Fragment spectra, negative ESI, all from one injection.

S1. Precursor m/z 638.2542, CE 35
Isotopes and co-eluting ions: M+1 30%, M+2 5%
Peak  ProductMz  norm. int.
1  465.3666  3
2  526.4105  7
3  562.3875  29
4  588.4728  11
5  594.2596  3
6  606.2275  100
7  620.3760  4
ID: Neutral losses: CH4O to 606.2275. Ranked ion formulas (unconfirmed): C33H40N3O8S-, score 0.17. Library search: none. Elutes at 3983 s.

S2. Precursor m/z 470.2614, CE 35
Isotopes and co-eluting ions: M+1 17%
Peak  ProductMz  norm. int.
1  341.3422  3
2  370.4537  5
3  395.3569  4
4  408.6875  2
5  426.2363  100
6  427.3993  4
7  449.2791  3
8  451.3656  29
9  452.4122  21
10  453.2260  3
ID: Ranked ion formulas (unconfirmed): C19H41N3O8P-, score 0.30; C20H40NO11-, score 0.10. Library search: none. Elutes at 6134 s.

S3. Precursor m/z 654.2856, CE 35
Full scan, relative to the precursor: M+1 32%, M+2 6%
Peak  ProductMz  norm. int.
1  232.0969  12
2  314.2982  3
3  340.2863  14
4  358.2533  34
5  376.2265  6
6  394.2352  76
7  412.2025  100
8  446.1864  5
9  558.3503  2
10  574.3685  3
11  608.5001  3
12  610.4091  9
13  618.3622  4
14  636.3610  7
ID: Ranked ion formulas (unconfirmed): C34H44N3O8S-, score 0.22. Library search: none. Elutes at 4183 s.

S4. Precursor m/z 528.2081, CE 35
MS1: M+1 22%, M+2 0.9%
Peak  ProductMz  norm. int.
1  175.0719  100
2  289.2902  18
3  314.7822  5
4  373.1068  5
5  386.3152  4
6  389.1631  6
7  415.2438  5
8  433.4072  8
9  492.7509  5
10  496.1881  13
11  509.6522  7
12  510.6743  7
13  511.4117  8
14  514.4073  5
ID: Ranked ion formulas (unconfirmed): C20H40N3O7P2S-, score 0.22. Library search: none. Elutes at 4507 s.

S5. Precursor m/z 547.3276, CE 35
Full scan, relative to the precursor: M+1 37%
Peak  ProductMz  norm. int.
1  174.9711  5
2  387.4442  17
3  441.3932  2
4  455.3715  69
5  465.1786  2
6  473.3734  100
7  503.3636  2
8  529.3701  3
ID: Best ion formula, uncertain: C31H47O8-. A better scan would help confirm this. Some main peaks are unassigned, so the spectrum may be mixed. Elutes at 5806 s.

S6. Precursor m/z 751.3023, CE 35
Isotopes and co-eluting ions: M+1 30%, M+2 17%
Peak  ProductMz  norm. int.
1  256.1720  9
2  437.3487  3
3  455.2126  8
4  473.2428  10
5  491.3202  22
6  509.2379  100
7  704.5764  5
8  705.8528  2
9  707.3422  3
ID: Ranked ion formulas (unconfirmed): C27H52N4O18P-, score 0.51. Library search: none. Elutes at 4452 s.

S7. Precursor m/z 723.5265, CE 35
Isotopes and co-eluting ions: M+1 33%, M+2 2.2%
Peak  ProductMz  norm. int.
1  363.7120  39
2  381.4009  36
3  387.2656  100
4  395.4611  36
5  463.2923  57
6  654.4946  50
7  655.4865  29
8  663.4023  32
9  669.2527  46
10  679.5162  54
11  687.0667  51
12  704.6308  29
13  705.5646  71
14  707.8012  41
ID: Formula: undetermined. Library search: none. Elutes at 6128 s.

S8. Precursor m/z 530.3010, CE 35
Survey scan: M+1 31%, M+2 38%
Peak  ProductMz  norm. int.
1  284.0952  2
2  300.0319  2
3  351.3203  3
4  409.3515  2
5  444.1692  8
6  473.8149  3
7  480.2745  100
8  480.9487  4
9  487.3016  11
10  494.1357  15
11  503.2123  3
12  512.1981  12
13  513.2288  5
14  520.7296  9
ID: Ranked ion formulas (unconfirmed): C24H50ClNO7P-, score 0.27. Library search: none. Elutes at 5623 s.

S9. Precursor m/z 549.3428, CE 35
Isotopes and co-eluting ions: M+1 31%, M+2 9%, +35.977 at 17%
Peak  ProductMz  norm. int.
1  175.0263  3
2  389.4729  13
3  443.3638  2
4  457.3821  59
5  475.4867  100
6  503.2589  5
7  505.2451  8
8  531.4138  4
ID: Best ion formula, uncertain: C31H49O8-. Some main peaks are unassigned, so the spectrum may be mixed. Elutes at 6059 s.

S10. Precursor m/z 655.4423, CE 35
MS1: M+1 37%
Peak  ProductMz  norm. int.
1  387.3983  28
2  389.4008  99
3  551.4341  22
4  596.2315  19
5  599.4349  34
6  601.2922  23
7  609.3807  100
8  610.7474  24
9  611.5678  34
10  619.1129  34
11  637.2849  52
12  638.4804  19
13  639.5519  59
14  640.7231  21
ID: The ion is C36H63O10-. A better scan would help confirm this. Some main peaks are unassigned, so the spectrum may be mixed. Elutes at 6145 s.

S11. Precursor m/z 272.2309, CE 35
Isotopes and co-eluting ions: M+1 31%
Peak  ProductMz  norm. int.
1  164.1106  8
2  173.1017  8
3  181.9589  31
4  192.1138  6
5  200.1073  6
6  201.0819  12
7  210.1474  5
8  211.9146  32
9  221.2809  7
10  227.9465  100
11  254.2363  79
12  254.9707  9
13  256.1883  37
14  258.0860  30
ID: Best ion formula, uncertain: C16H31O3-. What was isolated is the M+1 isotope of that ion. Elutes at 5802 s.

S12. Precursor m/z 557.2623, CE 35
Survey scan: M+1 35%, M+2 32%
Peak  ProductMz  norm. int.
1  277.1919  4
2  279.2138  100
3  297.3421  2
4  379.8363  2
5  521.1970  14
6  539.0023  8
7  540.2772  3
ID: Best ion formula, uncertain: C24H43O14-. What was isolated is the M+2 isotope of that ion. Elutes at 5446 s.

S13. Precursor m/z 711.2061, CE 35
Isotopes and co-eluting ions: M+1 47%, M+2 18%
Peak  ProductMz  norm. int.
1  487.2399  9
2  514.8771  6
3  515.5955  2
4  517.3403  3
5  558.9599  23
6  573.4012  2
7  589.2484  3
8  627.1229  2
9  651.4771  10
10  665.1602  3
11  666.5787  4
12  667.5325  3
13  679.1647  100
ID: Ranked ion formulas (unconfirmed): C34H35N2O15-, score 0.10. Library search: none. Elutes at 4872 s.

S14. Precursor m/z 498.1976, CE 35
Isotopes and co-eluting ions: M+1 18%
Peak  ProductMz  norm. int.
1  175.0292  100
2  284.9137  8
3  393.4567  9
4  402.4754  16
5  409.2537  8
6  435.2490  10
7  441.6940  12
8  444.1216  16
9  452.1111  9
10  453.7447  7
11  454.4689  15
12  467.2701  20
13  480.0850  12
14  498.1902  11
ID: Ranked ion formulas (unconfirmed): C19H38N3O6P2S-, score 0.18. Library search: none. Elutes at 4809 s.

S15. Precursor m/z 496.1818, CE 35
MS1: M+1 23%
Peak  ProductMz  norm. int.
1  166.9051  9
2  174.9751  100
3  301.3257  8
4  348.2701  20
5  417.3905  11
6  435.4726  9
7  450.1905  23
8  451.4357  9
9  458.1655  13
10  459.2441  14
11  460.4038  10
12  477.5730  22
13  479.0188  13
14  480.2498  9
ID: Ranked ion formulas (unconfirmed): C23H30NO11-, score 0.21. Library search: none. Elutes at 4743 s.

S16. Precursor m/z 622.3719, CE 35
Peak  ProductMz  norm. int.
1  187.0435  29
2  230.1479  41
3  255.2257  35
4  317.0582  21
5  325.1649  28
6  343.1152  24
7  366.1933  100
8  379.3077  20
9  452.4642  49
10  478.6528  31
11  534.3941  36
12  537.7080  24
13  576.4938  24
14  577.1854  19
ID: Best ion formula, uncertain: C30H57NO10P-. Elutes at 5687 s.

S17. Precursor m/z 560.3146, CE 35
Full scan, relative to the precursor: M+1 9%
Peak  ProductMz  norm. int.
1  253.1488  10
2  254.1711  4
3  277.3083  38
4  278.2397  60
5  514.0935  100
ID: Best ion formula, uncertain: C28H47O11-. What was isolated is the M+1 isotope of that ion. Elutes at 4827 s.

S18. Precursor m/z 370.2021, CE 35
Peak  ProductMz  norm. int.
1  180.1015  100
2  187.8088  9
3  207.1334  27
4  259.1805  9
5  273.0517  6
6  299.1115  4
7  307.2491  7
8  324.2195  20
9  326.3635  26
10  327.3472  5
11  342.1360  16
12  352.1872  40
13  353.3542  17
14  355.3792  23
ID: Best ion formula, uncertain: C22H28NO4-. Elutes at 5328 s.

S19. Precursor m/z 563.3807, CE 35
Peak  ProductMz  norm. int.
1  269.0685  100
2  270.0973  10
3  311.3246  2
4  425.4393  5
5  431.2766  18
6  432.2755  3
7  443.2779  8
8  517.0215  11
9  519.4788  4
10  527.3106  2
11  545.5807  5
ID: Ranked ion formulas (unconfirmed): C28H56N2O7P-, score 0.10. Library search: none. The spectrum may be mixed. Elutes at 5740 s.

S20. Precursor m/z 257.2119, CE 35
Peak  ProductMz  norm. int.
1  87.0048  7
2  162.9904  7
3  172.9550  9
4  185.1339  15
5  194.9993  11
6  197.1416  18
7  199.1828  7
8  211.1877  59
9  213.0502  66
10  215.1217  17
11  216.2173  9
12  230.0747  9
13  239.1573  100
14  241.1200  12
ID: Best ion formula, uncertain: C15H29O3-. Some main peaks are unassigned, so the spectrum may be mixed. Elutes at 5422 s.

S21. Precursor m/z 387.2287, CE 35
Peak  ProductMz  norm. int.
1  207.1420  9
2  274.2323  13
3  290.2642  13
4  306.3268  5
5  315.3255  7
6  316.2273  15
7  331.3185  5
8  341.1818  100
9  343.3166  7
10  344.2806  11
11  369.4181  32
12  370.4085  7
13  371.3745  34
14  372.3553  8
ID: Best ion formula, uncertain: C22H31N2O4-. Some main peaks are unassigned, so the spectrum may be mixed. The spectrum may be mixed. Elutes at 5347 s.

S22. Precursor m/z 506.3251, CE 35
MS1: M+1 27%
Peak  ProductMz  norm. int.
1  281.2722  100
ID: Best ion formula, uncertain: C25H49NO7P-. Another ion of the same compound would help confirm this. (p = 0.77). Elutes at 5668 s.

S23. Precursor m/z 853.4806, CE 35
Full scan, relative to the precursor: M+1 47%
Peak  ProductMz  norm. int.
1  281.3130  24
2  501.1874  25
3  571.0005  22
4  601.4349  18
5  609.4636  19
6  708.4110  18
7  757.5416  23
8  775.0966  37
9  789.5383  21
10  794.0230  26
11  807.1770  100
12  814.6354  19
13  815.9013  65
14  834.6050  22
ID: Best ion formula, uncertain: C43H75NaO13P-. Another ion of the same compound would help confirm this. Some main peaks are unassigned, so the spectrum may be mixed. Elutes at 5676 s.

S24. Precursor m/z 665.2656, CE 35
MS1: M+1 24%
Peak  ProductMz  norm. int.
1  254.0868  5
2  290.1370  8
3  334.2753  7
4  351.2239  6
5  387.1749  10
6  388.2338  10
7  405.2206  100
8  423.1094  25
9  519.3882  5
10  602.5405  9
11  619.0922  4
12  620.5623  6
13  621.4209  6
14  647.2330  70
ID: Ranked ion formulas (unconfirmed): C23H46N4O16P-, score 0.29. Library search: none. Elutes at 4150 s.

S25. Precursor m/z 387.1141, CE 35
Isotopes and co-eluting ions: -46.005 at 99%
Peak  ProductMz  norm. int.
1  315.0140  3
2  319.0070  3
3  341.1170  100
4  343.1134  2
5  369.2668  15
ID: Ranked ion formulas (unconfirmed): C16H24N2O5PS-, score 0.34. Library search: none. Elutes at 5178 s.

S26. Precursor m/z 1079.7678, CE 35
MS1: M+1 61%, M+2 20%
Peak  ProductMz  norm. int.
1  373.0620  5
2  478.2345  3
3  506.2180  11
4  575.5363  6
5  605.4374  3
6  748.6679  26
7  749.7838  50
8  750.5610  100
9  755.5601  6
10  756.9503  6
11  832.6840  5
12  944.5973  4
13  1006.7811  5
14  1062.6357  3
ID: Best ion formula, uncertain: C61H109NO12P-. What was isolated is the M+1 isotope of that ion. Elutes at 5918 s.

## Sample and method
Listed for the study as a whole: Petroselinum crispum, blank sample
Acquired on: LTQ-FT (Thermo Fisher Scientific)
This injection: organism: Petroselinum crispum; treatment: cultivation shelf grown, 34S labeled; cultivar: Paramount; tissue: root
Project: LC-MS analysis of parsley
